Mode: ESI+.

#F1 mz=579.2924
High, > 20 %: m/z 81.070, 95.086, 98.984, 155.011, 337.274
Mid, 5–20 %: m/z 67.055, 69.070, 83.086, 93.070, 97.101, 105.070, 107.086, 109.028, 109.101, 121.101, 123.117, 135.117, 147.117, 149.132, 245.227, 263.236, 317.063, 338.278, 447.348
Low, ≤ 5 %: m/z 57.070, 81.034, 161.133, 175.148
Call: Tentative composition C27H48O11P+. Observed at 10.1 min.
Peaks: 67.055 C5H7+; 69.070 C5H9+; 81.070 C6H9+; 83.086 C6H11+; 93.070 C7H9+; 95.086 C7H11+; 97.101 C7H13+; 98.984 H4O4P+; 105.070 C8H9+; 107.086 C8H11+; 109.028 C6H5O2+; 109.101 C8H13+; 121.101 C9H13+; 123.117 C9H15+; 135.117 C10H15+; 147.117 C11H15+; 149.132 C11H17+; 155.011 C3H8O5P+; 245.227 C18H29+; 263.236 C18H31O+; 317.063 C9H18O10P+; 337.274 C21H37O3+

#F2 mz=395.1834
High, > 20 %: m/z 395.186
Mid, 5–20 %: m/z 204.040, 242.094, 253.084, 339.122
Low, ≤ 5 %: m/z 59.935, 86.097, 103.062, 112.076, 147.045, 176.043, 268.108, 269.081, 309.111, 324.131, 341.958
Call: Mass differences fit C4H8 to 339.122. Low-mass fragments fit 86.097 C5H12N+. Commonly read as 86.097 (leucine or isoleucine immonium), though other structures fit. No confident formula. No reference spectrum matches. Observed at 10.2 min.

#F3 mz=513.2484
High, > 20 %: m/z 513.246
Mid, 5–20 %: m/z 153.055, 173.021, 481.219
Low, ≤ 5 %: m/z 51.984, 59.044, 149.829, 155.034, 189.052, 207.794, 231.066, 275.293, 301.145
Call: Ranked ion formulas (unconfirmed): C27H38NaO8+ (score 0.13, explains 71%). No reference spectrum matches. Observed at 10.2 min.

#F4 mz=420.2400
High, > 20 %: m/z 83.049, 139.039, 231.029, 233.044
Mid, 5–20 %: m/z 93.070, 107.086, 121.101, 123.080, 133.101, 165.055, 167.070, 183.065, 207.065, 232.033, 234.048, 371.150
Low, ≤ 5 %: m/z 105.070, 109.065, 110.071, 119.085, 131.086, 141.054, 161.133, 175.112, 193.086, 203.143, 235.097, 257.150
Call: Low-mass fragments fit 139.039 C7H7O3+, 133.101 C10H13+, 121.101 C9H13+, 107.086 C8H11+, 93.070 C7H9+, 83.049 C5H7O+. Ranked ion formulas (unconfirmed): C23H34NO6+ (score 0.09, explains 86%). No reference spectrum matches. Observed at 10.3 min.

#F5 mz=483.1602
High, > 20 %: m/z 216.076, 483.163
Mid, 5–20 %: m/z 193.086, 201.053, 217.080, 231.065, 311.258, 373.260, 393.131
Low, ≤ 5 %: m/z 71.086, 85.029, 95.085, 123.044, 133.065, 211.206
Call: C24H28NaO9+; most likely C24H28O9 as [M+Na]+. No structure assigned. Observed at 10.4 min.
Peaks: 193.086 C11H13O3+; 201.053 C10H10NaO3+; 216.076 C11H13NaO3+•; 231.065 C13H11O4+; 483.163 C24H28NaO9+ (precursor)

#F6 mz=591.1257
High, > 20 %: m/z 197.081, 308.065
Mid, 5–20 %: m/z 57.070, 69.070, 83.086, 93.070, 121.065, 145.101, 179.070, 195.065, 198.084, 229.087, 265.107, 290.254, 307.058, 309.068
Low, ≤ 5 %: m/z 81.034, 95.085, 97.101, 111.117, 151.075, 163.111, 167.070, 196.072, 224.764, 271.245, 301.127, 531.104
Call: Tentative composition C32H24NaO10+. Observed at 10.4 min.
Peaks: 57.070 C4H9+; 69.070 C5H9+; 83.086 C6H11+; 93.070 C7H9+; 121.065 C8H9O+; 145.101 C11H13+; 151.075 C9H11O2+; 167.070 C9H11O3+; 179.070 C10H11O3+; 195.065 C10H11O4+; 197.081 C10H13O4+; 229.087 C14H13O3+; 307.058 C16H12NaO5+; 308.065 C16H13NaO5+•; 531.104 C30H20NaO8+ loss of C2H4O2

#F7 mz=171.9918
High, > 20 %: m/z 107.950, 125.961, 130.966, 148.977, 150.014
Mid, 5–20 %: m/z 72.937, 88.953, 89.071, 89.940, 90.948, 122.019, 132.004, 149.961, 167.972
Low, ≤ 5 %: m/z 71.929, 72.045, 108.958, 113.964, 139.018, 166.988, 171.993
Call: Reads as inorganic or metal-containing ion. Observed at 10.5 min.

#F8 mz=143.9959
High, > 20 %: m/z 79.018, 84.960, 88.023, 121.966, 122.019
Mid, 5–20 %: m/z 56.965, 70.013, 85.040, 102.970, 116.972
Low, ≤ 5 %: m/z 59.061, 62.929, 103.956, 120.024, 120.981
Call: Low-mass fragments fit 79.018 C5H3O+. No confident formula. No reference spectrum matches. Observed at 10.5 min.

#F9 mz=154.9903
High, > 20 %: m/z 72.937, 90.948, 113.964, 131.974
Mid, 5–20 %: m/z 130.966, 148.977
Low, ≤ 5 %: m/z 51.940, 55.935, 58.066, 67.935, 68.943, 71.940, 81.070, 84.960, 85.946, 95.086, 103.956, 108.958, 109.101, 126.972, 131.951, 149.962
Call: Reads as inorganic or metal-containing ion. Observed at 10.5 min.

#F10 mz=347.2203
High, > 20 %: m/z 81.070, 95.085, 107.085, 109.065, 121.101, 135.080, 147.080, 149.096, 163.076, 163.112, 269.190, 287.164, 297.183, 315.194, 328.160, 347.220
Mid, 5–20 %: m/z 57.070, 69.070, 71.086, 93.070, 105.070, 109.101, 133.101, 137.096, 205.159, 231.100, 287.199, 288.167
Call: Tentative composition C21H31O4+. Observed at 10.5 min.
Ranked candidates for C21H30O4 [M+H]+: Clerodermic acid methyl ester, COC(=O)C1=CCCC2C1(C)CCC(C)C2(C)CCC1=CC(=O)OC1 0.09; COC1C=C(CCC2(C)C(C)CCC3(C)C(C=O)=CCCC32)C(=O)O1 0.04; something else 0.87
Peaks: 57.070 C4H9+; 69.070 C5H9+; 71.086 C5H11+; 81.070 C6H9+; 93.070 C7H9+; 95.085 C7H11+; 105.070 C8H9+; 107.085 C8H11+; 109.065 C7H9O+; 109.101 C8H13+; 121.101 C9H13+; 133.101 C10H13+; 135.080 C9H11O+; 137.096 C9H13O+; 147.080 C10H11O+; 149.096 C10H13O+; 163.076 C10H11O2+; 163.112 C11H15O+; 205.159 C14H21O+; 231.100 C14H15O3+; 269.190 C19H25O+ loss of C2H6O3; 287.164 C18H23O3+ loss of C3H8O; 287.199 C19H27O2+ loss of C2H4O2; 297.183 C20H25O2+ loss of CH6O2; 315.194 C20H27O3+ loss of CH4O; 347.220 C21H31O4+ (precursor)

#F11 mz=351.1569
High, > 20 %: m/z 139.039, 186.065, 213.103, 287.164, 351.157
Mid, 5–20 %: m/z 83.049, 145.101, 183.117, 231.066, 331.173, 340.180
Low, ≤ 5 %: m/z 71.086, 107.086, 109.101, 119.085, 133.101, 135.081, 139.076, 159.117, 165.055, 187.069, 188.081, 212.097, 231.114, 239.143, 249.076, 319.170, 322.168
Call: Tentative composition C20H24NaO4+. Observed at 10.6 min.
Ranked candidates for C20H24O4 [M+Na]+: CC=Cc1ccc(OC(C)C(O)c2ccc(OC)cc2)c(OC)c1 0.16; C=CCc1ccc(OC(C)Cc2ccc(O)c(OC)c2)c(OC)c1 0.13; something else 0.71
Peaks: 83.049 C5H7O+; 107.086 C8H11+; 109.101 C8H13+; 139.039 C7H7O3+; 145.101 C11H13+; 165.055 C9H9O3+; 183.117 C14H15+; 186.065 C10H11NaO2+•; 231.066 C13H11O4+; 239.143 C17H19O+; 287.164 C18H23O3+ loss of C2HNaO; 351.157 C20H24NaO4+ (precursor)

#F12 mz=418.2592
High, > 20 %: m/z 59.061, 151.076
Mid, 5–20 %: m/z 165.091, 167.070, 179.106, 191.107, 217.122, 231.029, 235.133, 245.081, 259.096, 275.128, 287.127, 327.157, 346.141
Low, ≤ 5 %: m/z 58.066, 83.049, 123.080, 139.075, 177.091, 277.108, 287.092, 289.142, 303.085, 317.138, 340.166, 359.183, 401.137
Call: The ion is C24H36NO5+. This scan alone may not settle the call. Some main peaks are unassigned, so the spectrum may be mixed. Observed at 10.7 min.

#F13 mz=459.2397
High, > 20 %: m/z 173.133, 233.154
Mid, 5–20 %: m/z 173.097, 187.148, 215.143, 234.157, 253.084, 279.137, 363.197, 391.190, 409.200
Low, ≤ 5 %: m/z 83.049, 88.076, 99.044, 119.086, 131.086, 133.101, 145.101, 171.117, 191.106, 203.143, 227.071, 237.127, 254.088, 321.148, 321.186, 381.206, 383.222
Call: C26H35O7+; most likely C26H34O7 as [M+H]+. No structure assigned. Observed at 10.7 min.
Peaks: 83.049 C5H7O+; 133.101 C10H13+; 145.101 C11H13+; 173.097 C12H13O+; 173.133 C13H17+; 187.148 C14H19+; 191.106 C12H15O2+; 215.143 C15H19O+; 233.154 C15H21O2+; 237.127 C17H17O+; 279.137 C19H19O2+; 363.197 C24H27O3+ loss of C2H8O4; 391.190 C25H27O4+ loss of CH8O3; 409.200 C25H29O5+ loss of CH6O2

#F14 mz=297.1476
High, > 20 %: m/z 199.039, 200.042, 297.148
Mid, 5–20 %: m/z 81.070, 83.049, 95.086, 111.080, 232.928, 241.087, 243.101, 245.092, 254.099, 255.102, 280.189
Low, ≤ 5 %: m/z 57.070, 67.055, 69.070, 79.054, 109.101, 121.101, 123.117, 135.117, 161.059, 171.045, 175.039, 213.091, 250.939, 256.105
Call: Mass differences fit C3H6 to 255.102. Ranked ion formulas (unconfirmed): C19H21O3+ (score 0.81, explains 69%). If C19H21O3+: fragments: 255.102 C16H15O3+, 243.101 C15H15O3+, 241.087 C15H13O3+, 213.091 C14H13O2+, 199.039 C12H7O3+, 175.039 C10H7O3+, 171.045 C11H7O2+, 135.117 C10H15+, 111.080 C7H11O+, 95.086 C7H11+, 83.049 C5H7O+, 81.070 C6H9+, 79.054 C6H7+. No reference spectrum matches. Observed at 10.7 min.

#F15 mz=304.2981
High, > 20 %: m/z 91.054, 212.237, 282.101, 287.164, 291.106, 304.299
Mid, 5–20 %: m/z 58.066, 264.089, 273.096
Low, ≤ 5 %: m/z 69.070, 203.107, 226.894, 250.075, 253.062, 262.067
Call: Tentative composition C21H38N+. Some main peaks are unassigned, so the spectrum may be mixed. Observed at 10.7 min.

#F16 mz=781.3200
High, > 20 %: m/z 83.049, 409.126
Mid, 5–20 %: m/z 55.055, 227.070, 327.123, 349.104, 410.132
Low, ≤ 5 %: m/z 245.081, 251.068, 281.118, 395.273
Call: Low-mass fragments fit 83.049 C5H7O+, 55.055 C4H7+. No confident formula. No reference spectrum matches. Observed at 10.8 min.

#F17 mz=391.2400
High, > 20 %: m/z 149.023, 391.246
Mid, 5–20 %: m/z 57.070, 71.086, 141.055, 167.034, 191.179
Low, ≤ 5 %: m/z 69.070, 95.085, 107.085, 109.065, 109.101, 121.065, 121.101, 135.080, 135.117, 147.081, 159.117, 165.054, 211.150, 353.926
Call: Low-mass fragments fit 141.055 C7H9O3+, 71.086 C5H11+, 57.070 C4H9+. No confident formula. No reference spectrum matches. Observed at 10.9 min.

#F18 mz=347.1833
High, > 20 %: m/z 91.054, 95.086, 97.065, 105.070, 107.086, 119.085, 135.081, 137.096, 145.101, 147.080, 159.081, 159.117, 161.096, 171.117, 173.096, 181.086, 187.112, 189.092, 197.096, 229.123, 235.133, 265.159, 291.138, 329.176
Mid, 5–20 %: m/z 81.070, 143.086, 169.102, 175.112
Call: Ranked ion formulas (unconfirmed): C20H27O5+ (score 0.83, explains 100%). If C20H27O5+: fragments: 329.176 C20H25O4+, 265.159 C19H21O+, 235.133 C14H19O3+, 229.123 C15H17O2+, 197.096 C14H13O+, 189.092 C12H13O2+, 187.112 C13H15O+, 181.086 C10H13O3+, 175.112 C12H15O+, 173.096 C12H13O+, 171.117 C13H15+, 169.102 C13H13+, 161.096 C11H13O+, 159.117 C12H15+, 159.081 C11H11O+, 147.080 C10H11O+, 145.101 C11H13+, 143.086 C11H11+, 137.096 C9H13O+, 135.081 C9H11O+, 119.085 C9H11+, 107.086 C8H11+, 105.070 C8H9+, 97.065 C6H9O+, 95.086 C7H11+, 91.054 C7H7+, 81.070 C6H9+. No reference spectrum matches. Observed at 11.0 min.

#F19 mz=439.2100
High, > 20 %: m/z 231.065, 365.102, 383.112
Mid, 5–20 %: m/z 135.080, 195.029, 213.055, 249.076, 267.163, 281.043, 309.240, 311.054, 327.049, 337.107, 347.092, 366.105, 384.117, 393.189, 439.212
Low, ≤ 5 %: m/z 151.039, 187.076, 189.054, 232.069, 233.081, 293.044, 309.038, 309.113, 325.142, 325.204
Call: The ion is C24H32NaO6+. This ion alone may not settle the call. Some main peaks are unassigned, so the spectrum may be mixed. Observed at 11.1 min.

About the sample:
Acquired on: Q-Exactive plus
Sample: method: MS1 resolution 17K, TOP8; dose: concentration level 1; run type: standard; material: NIH standard mixture
Title: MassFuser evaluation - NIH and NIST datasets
